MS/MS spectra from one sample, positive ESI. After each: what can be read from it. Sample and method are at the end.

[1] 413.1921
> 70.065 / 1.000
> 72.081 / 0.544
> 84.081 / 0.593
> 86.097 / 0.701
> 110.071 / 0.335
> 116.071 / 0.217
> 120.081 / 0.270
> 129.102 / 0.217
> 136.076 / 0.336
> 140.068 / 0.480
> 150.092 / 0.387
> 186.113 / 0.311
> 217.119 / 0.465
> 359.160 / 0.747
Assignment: Mass differences fit 3 H2O to 359.160. Small ions: 150.092 C9H12NO+, 136.076 C8H10NO+, 116.071 C5H10NO2+, 110.071 C5H8N3+, 86.097 C5H12N+, 84.081 C5H10N+, 72.081 C4H10N+, 70.065 C4H8N+. Tentative formulas, best first: C19H29N2O8+ (score 0.38, explains 86%). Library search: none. Retention time: 56 s.

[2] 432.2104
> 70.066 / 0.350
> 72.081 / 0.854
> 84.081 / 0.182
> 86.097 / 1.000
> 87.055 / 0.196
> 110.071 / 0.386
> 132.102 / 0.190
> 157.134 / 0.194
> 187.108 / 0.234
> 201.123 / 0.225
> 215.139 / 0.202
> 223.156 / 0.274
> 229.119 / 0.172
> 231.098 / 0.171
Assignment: Small ions: 87.055 C3H7N2O+, 86.097 C5H12N+, 84.081 C5H10N+, 72.081 C4H10N+, 70.066 C4H8N+. No formula scored well. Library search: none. Retention time: 56 s.

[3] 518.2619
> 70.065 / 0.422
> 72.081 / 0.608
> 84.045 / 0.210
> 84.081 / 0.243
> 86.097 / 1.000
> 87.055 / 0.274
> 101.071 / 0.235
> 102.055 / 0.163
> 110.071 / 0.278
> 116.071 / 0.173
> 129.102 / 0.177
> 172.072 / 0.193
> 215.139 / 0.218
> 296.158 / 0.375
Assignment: Small ions: 116.071 C5H10NO2+, 102.055 C4H8NO2+, 101.071 C4H9N2O+, 87.055 C3H7N2O+, 86.097 C5H12N+, 84.081 C5H10N+, 84.045 C4H6NO+, 72.081 C4H10N+, 70.065 C4H8N+. No formula scored well. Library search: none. Retention time: 56 s.

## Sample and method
Organism: Mus musculus
Acquired on: QExactive
Material: feces
Strain: DBA/2J
Time: 1 week
Dataset: Mouse Paroxetine administration
